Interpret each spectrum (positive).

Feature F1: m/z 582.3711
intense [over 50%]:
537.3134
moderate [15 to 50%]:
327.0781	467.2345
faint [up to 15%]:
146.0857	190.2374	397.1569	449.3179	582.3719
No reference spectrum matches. Candidate ion formulas, none certain: C35H53NO4P+, score 0.22. Neutral losses: C2H7N to 537.3134. RT 1017 s.

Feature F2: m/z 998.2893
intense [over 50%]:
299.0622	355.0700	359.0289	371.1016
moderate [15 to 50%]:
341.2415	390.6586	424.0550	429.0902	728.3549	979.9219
Reads as siloxane background ion. This scan alone may not settle the call. RT 1056 s.

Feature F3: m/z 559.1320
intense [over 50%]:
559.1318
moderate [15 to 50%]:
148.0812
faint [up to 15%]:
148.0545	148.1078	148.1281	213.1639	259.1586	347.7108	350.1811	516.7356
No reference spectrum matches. No confident formula. Fragments with one fitting formula: 148.1078 C5H14N3O2+. RT 939 s.

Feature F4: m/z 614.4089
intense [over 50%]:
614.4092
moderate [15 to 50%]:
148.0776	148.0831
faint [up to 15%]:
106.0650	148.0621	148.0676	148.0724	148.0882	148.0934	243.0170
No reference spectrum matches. No confident formula. Fragments with one fitting formula: 106.0650 C7H8N+. RT 943 s.

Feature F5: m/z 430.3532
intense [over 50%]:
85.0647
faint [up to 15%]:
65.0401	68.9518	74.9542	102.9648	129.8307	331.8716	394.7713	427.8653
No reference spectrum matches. Candidate ion formulas, none certain: C24H48NO5+, score 0.11. Fragments with one fitting formula: 85.0647 C5H9O+. RT 943 s.

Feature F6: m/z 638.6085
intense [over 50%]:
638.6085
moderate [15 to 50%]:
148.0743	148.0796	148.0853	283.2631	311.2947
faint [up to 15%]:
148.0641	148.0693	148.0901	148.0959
Tentative composition C40H80NO4+. RT 943 s.

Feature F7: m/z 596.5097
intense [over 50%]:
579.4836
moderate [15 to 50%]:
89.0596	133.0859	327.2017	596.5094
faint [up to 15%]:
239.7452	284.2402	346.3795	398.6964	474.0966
Tentative composition C32H70NO8+. RT 1021 s.
Peaks: m/z 596.5094 C32H70NO8+ precursor | m/z 579.4836 C32H67O8+ | m/z 327.2017 C14H31O8+
Structure candidates for C32H66O8 [M+NH4]+, most likely first: CCCCCCCCCCCCCCCCCCOCCOCCOCCOCCOCCOCCOCCO: 0.34 | none of these: 0.66

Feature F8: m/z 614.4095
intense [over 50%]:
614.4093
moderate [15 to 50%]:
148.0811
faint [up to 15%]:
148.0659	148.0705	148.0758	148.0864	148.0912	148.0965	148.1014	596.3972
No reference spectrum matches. No confident formula. Neutral losses: H2O to 596.3972. RT 982 s.

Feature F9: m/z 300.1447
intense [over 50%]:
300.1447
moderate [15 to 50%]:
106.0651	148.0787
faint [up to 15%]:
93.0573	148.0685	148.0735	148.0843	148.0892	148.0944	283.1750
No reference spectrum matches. No confident formula. Fragments with one fitting formula: 106.0651 C7H8N+. RT 996 s.

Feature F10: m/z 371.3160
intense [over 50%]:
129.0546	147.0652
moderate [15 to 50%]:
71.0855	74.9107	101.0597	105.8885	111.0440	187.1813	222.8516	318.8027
[M+H]+ of C22H42O4, probably Di(2-ethylhexyl) adipate, CCCCC(CC)COC(=O)CCCCC(=O)OCC(CC)CCCC. RT 980 s.
Peaks: m/z 147.0652 C6H11O4+ | m/z 129.0546 C6H9O3+ | m/z 111.0440 C6H7O2+ | m/z 101.0597 C5H9O2+ | m/z 71.0855 C5H11+
Structure candidates for C22H42O4 [M+H]+, most likely first: Di(2-ethylhexyl) adipate, CCCCC(CC)COC(=O)CCCCC(=O)OCC(CC)CCCC: 0.83 | none of these: 0.17

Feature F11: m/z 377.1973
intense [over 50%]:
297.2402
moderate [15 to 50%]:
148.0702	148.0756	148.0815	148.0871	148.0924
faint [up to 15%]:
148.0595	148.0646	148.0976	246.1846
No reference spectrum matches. No confident formula. Neutral losses: SO3 to 297.2402. RT 1051 s.

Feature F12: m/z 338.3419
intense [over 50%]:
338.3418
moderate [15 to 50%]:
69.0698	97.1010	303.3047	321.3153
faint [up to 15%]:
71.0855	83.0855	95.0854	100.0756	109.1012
A weak lead: FA 22:1 amide, C22H43NO, [M+H]+. RT 1000 s.
Peaks: m/z 338.3418 C22H44NO+ precursor | m/z 321.3153 C22H41O+ | m/z 303.3047 C22H39+ | m/z 109.1012 C8H13+ | m/z 100.0756 C5H10NO+ | m/z 97.1010 C7H13+ | m/z 95.0854 C7H11+ | m/z 83.0855 C6H11+ | m/z 71.0855 C5H11+ | m/z 69.0698 C5H9+

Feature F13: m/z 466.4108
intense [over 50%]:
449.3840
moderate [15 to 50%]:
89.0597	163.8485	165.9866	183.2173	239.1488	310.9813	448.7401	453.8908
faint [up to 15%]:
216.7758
Tentative composition C25H56NO6+. RT 965 s.
Peaks: m/z 449.3840 C25H53O6+ | m/z 239.1488 C10H23O6+
Structure candidates for C25H52O6 [M+NH4]+, most likely first: CCCCCCCCCCCCCCCOCCOCCOCCOCCOCCO: 0.13 | none of these: 0.87

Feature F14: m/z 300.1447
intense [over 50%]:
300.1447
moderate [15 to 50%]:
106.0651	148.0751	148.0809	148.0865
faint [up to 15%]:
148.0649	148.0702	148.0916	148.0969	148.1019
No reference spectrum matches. No confident formula. Fragments with one fitting formula: 106.0651 C7H8N+. RT 944 s.

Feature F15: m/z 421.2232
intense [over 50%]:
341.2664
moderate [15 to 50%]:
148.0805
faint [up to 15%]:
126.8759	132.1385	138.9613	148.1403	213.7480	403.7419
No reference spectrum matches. No confident formula. Neutral losses: SO3 to 341.2664. Fragments with one fitting formula: 132.1385 C7H18NO+. RT 1061 s.

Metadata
MS platform: Orbitrap Fusion Lumos
Preparation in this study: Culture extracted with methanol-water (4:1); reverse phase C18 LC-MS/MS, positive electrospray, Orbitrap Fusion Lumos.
Sample: run type: medium control; extract: methanol-water (4:1); strain: BL21(DE3); method: C18 reverse phase, positive ESI, Orbitrap Fusion Lumos; bile acid set: conjugated (TG); genotype: expressing Bifidobacterium bile salt hydrolase; material: bacterial culture
Dataset: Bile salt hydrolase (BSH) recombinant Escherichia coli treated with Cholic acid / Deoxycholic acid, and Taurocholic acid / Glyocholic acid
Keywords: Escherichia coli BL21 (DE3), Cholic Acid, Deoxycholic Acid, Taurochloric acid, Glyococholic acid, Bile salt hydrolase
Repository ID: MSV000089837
